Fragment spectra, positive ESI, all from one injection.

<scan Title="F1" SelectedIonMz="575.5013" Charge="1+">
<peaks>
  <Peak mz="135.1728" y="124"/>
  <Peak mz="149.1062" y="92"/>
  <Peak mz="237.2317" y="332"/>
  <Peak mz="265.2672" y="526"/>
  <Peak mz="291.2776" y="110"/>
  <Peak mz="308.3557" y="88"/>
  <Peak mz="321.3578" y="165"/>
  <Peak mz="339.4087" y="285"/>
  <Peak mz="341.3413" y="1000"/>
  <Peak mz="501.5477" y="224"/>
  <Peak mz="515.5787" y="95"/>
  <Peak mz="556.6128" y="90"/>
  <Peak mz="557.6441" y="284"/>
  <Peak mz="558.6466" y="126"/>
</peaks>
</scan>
Best ion formula, uncertain: C37H67O4+. Retention time: 50.6 min.

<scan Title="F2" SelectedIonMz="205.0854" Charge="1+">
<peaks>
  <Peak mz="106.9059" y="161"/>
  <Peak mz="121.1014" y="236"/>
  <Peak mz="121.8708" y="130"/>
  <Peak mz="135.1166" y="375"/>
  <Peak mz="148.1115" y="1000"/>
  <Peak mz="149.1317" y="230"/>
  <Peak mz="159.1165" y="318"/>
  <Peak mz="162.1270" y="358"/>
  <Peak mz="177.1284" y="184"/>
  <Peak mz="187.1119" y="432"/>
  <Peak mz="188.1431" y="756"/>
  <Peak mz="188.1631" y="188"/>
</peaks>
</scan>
Fragments with one fitting formula: 121.1014 C9H13+. No confident formula. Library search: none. Retention time: 50.8 min.

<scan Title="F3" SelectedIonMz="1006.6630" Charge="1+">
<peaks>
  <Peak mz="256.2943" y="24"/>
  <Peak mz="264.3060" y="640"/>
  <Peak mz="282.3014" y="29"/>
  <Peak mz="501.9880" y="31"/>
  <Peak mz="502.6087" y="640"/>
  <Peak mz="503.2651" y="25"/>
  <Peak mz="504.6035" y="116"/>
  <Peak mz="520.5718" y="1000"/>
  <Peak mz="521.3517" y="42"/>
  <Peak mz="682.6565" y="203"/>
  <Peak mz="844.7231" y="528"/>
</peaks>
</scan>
Composition C52H96NO17+; not identified further. A better scan would help confirm this. Some main peaks are unassigned, so the spectrum may be mixed. Retention time: 51.1 min.

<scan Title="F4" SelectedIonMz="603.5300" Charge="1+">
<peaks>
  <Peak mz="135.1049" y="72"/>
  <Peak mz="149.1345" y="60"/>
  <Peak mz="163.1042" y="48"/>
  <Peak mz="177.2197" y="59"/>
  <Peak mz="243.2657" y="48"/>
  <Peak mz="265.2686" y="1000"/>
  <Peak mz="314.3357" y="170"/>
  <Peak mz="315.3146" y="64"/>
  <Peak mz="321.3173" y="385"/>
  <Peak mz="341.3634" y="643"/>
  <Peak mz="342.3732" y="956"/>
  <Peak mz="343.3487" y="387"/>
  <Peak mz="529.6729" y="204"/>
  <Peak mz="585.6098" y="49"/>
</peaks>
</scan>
Composition C39H71O4+; not identified further. A better scan would help confirm this. Retention time: 51.4 min.

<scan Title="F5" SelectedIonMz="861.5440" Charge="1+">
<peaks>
  <Peak mz="203.0524" y="27"/>
  <Peak mz="265.0083" y="34"/>
  <Peak mz="283.0185" y="1000" ann="C6H13NaO9P+"/>
  <Peak mz="284.0218" y="318"/>
  <Peak mz="285.0230" y="213"/>
  <Peak mz="577.5176" y="53"/>
  <Peak mz="578.5203" y="68"/>
  <Peak mz="579.5245" y="213"/>
  <Peak mz="601.5074" y="30"/>
</peaks>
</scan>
Tentatively the lipid PI 34:0 (C43H83O13P, [M+Na]+). Confidence 0.50. Retention time: 51.4 min.

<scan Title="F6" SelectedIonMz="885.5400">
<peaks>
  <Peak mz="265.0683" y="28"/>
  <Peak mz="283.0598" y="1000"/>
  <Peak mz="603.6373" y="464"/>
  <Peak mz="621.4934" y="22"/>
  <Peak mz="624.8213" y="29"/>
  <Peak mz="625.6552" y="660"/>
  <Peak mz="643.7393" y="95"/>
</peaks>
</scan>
Composition C45H83NaO13P+; not identified further. A better scan would help confirm this. Retention time: 51.5 min.

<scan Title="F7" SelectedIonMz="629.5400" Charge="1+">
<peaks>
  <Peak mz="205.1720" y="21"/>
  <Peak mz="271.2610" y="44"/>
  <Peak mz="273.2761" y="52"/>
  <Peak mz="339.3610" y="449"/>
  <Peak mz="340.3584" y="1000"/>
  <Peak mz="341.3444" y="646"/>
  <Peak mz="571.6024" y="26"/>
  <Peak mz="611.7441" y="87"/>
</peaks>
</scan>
Best ion formula, uncertain: C41H71O4+. The selected precursor is its M+2 isotope peak. Retention time: 51.7 min.

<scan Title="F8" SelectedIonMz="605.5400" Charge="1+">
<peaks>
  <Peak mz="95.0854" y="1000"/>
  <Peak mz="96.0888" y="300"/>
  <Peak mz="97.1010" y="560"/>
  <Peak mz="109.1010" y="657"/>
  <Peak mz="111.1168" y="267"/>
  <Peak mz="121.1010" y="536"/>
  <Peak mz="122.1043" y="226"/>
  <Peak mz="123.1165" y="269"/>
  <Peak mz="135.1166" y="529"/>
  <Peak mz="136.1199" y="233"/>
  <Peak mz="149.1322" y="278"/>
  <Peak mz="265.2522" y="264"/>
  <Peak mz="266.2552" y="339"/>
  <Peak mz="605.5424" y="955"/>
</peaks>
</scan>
Fragments with one fitting formula: 149.1322 C11H17+, 135.1166 C10H15+, 123.1165 C9H15+, 121.1010 C9H13+, 111.1168 C8H15+, 109.1010 C8H13+, 97.1010 C7H13+, 95.0854 C7H11+. No confident formula. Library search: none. Retention time: 51.7 min.

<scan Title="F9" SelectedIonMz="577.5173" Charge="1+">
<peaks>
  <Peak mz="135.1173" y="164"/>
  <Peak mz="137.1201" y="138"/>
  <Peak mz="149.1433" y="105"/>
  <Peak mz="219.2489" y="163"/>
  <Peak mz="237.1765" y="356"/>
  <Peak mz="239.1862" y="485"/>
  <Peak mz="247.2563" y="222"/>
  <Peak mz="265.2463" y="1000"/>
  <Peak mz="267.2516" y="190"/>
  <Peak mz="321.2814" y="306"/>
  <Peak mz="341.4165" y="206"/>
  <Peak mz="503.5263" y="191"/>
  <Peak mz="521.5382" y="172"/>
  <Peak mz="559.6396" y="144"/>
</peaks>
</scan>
Best ion formula, uncertain: C37H69O4+. Retention time: 51.8 min.

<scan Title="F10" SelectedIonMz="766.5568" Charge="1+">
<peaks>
  <Peak mz="95.0851" y="90" ann="C7H11+"/>
  <Peak mz="133.0853" y="75"/>
  <Peak mz="135.1170" y="58" ann="C10H15+"/>
  <Peak mz="146.9814" y="974"/>
  <Peak mz="155.0102" y="152" ann="C3H8O5P+"/>
  <Peak mz="184.0729" y="1000" ann="C5H15NO4P+"/>
  <Peak mz="185.0765" y="88"/>
  <Peak mz="211.0362" y="80" ann="C6H12O6P+"/>
  <Peak mz="442.4444" y="62"/>
  <Peak mz="538.4417" y="60"/>
  <Peak mz="561.4843" y="309"/>
  <Peak mz="583.4680" y="706" ann="C31H68O7P+ (C9H13NO3 lost)"/>
  <Peak mz="707.4609" y="238"/>
  <Peak mz="724.8406" y="64"/>
</peaks>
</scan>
Best ion formula, uncertain: C40H81NO10P+. A better scan would help confirm this. Confidence 0.72. Retention time: 51.9 min.

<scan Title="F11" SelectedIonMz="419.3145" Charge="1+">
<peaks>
  <Peak mz="95.0854" y="53" ann="C7H11+"/>
  <Peak mz="97.1008" y="22"/>
  <Peak mz="109.1008" y="59" ann="C8H13+"/>
  <Peak mz="111.1172" y="35"/>
  <Peak mz="123.0918" y="26"/>
  <Peak mz="123.1168" y="38"/>
  <Peak mz="149.0229" y="1000" ann="C8H5O3+"/>
  <Peak mz="149.1334" y="25"/>
  <Peak mz="251.9521" y="21"/>
  <Peak mz="283.9150" y="23"/>
</peaks>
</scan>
C26H43O4+; most likely C26H42O4 as [M+H]+. No structure assigned. Confidence 0.87. Retention time: 52.0 min.
Ranked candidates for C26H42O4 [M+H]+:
- Diisononyl phthalate, CC(C)CCCCCCOC(=O)c1ccccc1C(=O)OCCCCCCC(C)C: 30%
- 2-(16-methylheptadecoxycarbonyl)benzoic acid, CC(C)CCCCCCCCCCCCCCCOC(=O)c1ccccc1C(=O)O: 5%
- Octyl decyl phthalate, CCCCCCCCCCOC(=O)c1ccccc1C(=O)OCCCCCCCC: 3%
- not listed: 62%

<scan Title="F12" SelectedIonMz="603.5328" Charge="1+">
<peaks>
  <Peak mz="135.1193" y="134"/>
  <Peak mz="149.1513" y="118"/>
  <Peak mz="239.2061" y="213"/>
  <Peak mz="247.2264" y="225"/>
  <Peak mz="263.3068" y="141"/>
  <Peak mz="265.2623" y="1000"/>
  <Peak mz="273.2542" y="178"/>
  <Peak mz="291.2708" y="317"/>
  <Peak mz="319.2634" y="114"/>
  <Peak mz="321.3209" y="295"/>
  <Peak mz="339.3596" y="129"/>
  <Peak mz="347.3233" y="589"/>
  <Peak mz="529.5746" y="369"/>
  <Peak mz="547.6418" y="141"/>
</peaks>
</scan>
Best ion formula, uncertain: C39H71O4+. Some main peaks are unassigned, so the spectrum may be mixed. Retention time: 52.4 min.

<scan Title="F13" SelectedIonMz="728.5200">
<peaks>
  <Peak mz="146.9817" y="1000" ann="C2H5NaO4P+"/>
  <Peak mz="184.0732" y="101"/>
  <Peak mz="413.2063" y="21"/>
  <Peak mz="441.2372" y="35"/>
  <Peak mz="523.4719" y="449" ann="C33H63O4+"/>
  <Peak mz="524.4746" y="30"/>
  <Peak mz="545.4530" y="833" ann="C33H62NaO4+ (C5H14NO4P lost)"/>
  <Peak mz="546.4558" y="59"/>
  <Peak mz="669.4451" y="703" ann="C35H67NaO8P+ (C3H9N lost)"/>
  <Peak mz="670.4517" y="53"/>
  <Peak mz="728.5190" y="471" ann="C38H76NNaO8P+ precursor"/>
</peaks>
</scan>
C38H76NNaO8P+; most likely C38H76NO8P as [M+Na]+. No structure assigned. Likely class: Glycerophospholipids. Confidence 0.90. Retention time: 52.4 min.

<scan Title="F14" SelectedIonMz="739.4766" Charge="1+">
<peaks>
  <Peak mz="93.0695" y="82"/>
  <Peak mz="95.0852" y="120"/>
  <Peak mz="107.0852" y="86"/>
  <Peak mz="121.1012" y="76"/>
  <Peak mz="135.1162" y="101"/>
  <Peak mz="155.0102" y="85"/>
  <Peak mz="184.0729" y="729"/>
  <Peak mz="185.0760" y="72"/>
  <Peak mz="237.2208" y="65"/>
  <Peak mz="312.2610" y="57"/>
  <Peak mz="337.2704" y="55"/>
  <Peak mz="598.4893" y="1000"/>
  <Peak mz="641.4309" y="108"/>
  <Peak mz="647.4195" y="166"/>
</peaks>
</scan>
Fragments with one fitting formula: 135.1162 C10H15+, 121.1012 C9H13+, 107.0852 C8H11+, 95.0852 C7H11+, 93.0695 C7H9+. No confident formula. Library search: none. Retention time: 52.6 min.

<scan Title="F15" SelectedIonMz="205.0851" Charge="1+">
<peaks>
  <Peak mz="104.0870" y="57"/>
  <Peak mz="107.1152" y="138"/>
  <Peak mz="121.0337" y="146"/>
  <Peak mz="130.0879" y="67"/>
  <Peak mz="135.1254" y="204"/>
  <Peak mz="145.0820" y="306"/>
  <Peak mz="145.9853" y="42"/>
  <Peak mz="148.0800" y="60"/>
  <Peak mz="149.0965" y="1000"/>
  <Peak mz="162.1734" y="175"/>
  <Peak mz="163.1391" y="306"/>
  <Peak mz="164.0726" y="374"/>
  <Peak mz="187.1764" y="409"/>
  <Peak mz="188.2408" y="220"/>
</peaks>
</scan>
Best ion formula, uncertain: C12H13O3+. Some main peaks are unassigned, so the spectrum may be mixed. Retention time: 53.0 min.

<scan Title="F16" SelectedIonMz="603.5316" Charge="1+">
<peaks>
  <Peak mz="93.0698" y="94" ann="C7H9+"/>
  <Peak mz="95.0854" y="623" ann="C7H11+"/>
  <Peak mz="97.1011" y="266" ann="C7H13+"/>
  <Peak mz="107.0854" y="102" ann="C8H11+"/>
  <Peak mz="109.1010" y="412" ann="C8H13+"/>
  <Peak mz="111.1167" y="123" ann="C8H15+"/>
  <Peak mz="121.1010" y="234" ann="C9H13+"/>
  <Peak mz="123.1165" y="208" ann="C9H15+"/>
  <Peak mz="135.1166" y="202" ann="C10H15+"/>
  <Peak mz="137.1322" y="103" ann="C10H17+"/>
  <Peak mz="149.1322" y="141" ann="C11H17+"/>
  <Peak mz="265.2520" y="204" ann="C18H33O+"/>
  <Peak mz="341.3041" y="377" ann="C21H41O3+"/>
  <Peak mz="603.5338" y="1000" ann="C39H71O4+ precursor"/>
</peaks>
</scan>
C39H71O4+; most likely C39H72O5 as [M+H-H2O]+. No structure assigned. Likely class: Glycerolipids. Confidence 0.90. Retention time: 53.4 min.

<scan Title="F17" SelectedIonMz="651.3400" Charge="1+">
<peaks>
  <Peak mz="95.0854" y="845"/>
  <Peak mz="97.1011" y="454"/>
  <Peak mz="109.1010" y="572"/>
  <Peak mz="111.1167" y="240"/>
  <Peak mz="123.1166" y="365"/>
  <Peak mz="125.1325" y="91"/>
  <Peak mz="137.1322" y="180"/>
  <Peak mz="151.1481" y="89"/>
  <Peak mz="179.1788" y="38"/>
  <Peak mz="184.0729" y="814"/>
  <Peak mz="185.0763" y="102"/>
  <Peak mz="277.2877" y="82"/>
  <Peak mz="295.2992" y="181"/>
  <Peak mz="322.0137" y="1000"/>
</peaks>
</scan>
Fragments with one fitting formula: 151.1481 C11H19+, 137.1322 C10H17+, 125.1325 C9H17+, 123.1166 C9H15+, 111.1167 C8H15+, 109.1010 C8H13+, 97.1011 C7H13+, 95.0854 C7H11+. Ranked ion formulas (unconfirmed): C40H47N2O6+ (89% of fragment height). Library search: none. Retention time: 53.5 min.

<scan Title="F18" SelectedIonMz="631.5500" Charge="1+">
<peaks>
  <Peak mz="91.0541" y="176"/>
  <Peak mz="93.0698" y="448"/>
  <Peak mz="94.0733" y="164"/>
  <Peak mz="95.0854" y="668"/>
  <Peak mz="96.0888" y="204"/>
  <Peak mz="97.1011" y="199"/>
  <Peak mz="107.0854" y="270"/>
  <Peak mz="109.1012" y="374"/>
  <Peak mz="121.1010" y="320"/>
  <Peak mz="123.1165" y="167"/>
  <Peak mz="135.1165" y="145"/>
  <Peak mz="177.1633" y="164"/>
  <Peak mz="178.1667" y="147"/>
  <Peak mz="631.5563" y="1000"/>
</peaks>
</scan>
Fragments with one fitting formula: 135.1165 C10H15+, 123.1165 C9H15+, 121.1010 C9H13+, 109.1012 C8H13+, 107.0854 C8H11+, 97.1011 C7H13+, 95.0854 C7H11+, 93.0698 C7H9+, 91.0541 C7H7+. Ranked ion formulas (unconfirmed): C37H75O7+ (67% of fragment height). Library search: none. Retention time: 53.8 min.

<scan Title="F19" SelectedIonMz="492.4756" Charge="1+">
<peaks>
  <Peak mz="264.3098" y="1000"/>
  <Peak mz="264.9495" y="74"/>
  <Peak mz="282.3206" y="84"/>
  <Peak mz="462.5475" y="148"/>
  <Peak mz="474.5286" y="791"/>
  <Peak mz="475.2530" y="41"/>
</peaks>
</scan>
Composition C32H62NO2+; not identified further. A better scan would help confirm this. Some main peaks are unassigned, so the spectrum may be mixed. Retention time: 53.9 min.

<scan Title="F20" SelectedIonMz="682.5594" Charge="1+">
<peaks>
  <Peak mz="252.2683" y="145" ann="C17H34N+"/>
  <Peak mz="256.2632" y="24"/>
  <Peak mz="264.2682" y="1000" ann="C18H34N+"/>
  <Peak mz="282.2787" y="126" ann="C18H36NO+"/>
</peaks>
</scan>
Tentatively the lipid HexCer 34:1;O2 (C40H77NO8, [M+H-H2O]+). Confidence 0.63. Retention time: 54.0 min.

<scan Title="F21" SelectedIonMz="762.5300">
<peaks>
  <Peak mz="184.0729" y="1000" ann="C5H15NO4P+"/>
  <Peak mz="185.0765" y="156"/>
  <Peak mz="186.0773" y="162"/>
  <Peak mz="187.0807" y="31"/>
</peaks>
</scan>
C40H77NO10P+; most likely C40H76NO10P as [M+H]+. No structure assigned. Likely class: Glycerophospholipids. Confidence 0.97. Retention time: 54.3 min.

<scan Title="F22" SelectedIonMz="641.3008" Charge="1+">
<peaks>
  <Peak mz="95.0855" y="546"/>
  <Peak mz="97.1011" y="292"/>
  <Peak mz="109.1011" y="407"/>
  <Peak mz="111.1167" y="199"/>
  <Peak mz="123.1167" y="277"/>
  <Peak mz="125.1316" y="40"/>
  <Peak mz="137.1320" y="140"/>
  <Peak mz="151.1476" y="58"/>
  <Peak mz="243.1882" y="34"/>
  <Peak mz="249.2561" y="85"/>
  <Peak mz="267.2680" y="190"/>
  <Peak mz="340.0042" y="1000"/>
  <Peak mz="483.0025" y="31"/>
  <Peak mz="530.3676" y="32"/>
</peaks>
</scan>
Fragments with one fitting formula: 151.1476 C11H19+, 137.1320 C10H17+, 123.1167 C9H15+, 111.1167 C8H15+, 109.1011 C8H13+, 97.1011 C7H13+, 95.0855 C7H11+. No confident formula. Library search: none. Retention time: 54.5 min.

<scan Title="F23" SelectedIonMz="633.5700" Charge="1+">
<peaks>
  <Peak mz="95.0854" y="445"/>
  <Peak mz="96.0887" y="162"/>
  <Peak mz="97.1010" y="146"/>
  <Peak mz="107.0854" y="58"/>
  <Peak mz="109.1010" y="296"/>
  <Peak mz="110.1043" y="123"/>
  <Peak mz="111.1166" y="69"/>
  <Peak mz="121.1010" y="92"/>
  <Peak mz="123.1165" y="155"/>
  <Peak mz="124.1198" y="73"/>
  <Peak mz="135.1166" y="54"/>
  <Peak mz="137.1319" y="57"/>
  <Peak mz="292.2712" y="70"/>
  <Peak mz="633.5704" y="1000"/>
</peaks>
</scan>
Fragments with one fitting formula: 137.1319 C10H17+, 135.1166 C10H15+, 123.1165 C9H15+, 121.1010 C9H13+, 111.1166 C8H15+, 109.1010 C8H13+, 107.0854 C8H11+, 97.1010 C7H13+, 95.0854 C7H11+. No confident formula. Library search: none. Retention time: 55.1 min.

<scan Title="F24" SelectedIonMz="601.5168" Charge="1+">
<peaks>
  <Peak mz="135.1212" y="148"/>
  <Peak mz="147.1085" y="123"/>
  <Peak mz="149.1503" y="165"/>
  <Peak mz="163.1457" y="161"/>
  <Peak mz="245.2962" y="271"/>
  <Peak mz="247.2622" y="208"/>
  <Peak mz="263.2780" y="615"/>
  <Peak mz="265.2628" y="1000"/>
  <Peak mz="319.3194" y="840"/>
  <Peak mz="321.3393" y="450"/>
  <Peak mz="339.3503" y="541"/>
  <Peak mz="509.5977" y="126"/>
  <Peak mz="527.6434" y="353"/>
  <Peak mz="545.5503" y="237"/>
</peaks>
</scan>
Best ion formula, uncertain: C39H69O4+. Some main peaks are unassigned, so the spectrum may be mixed. Retention time: 55.6 min.

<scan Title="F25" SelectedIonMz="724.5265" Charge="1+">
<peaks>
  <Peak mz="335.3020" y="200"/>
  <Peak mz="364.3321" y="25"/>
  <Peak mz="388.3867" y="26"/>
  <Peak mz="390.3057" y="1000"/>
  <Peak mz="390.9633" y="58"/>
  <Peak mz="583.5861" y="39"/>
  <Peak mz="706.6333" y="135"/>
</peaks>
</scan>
Composition C41H75NO7P+; not identified further. A better scan would help confirm this. Confidence 0.97. Retention time: 56.1 min.

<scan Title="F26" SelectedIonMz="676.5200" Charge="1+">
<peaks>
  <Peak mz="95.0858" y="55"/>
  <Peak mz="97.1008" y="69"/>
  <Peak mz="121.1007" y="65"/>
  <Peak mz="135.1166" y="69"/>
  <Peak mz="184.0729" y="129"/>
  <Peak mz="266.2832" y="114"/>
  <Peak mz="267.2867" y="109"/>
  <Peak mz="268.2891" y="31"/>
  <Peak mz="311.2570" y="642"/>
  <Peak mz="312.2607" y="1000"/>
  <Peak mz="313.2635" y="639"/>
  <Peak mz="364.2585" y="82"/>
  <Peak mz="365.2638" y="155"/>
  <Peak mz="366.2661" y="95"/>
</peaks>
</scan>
Fragments with one fitting formula: 135.1166 C10H15+, 121.1007 C9H13+, 97.1008 C7H13+, 95.0858 C7H11+. No confident formula. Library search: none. Retention time: 56.2 min.

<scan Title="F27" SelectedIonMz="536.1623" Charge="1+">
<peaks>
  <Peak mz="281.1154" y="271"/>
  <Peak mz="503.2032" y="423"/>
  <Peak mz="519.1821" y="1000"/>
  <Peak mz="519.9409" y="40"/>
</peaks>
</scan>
Likely siloxane background ion. A better scan would help confirm this. Confidence 0.93. Retention time: 56.7 min.

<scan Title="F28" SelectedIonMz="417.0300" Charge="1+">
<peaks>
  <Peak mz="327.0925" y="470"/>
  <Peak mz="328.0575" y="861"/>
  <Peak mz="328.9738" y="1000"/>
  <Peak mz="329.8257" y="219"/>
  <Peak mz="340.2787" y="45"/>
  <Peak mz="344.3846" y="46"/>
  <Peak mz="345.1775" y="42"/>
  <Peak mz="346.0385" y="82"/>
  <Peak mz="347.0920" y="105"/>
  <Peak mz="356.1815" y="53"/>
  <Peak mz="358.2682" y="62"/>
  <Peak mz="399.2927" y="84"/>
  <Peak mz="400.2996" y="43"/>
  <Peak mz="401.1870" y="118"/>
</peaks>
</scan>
Likely inorganic or metal-containing ion. A better scan would help confirm this. Confidence 0.76. Retention time: 56.8 min.

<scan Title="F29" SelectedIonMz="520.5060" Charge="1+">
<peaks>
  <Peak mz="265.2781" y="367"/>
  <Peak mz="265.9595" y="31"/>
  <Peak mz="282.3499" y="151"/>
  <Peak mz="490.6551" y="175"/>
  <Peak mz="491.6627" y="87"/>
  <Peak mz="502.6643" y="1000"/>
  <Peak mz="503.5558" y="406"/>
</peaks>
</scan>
Likely inorganic or metal-containing ion. Confidence 0.65. Retention time: 57.1 min.

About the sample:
Source: Homo sapiens
Acquired on: LTQ Orbitrap Velos
Method: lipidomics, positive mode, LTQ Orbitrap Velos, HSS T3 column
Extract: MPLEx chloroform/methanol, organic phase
Time: 0 h
Material: primary human airway epithelial cells
Treatment: icMERS-CoV infection
Data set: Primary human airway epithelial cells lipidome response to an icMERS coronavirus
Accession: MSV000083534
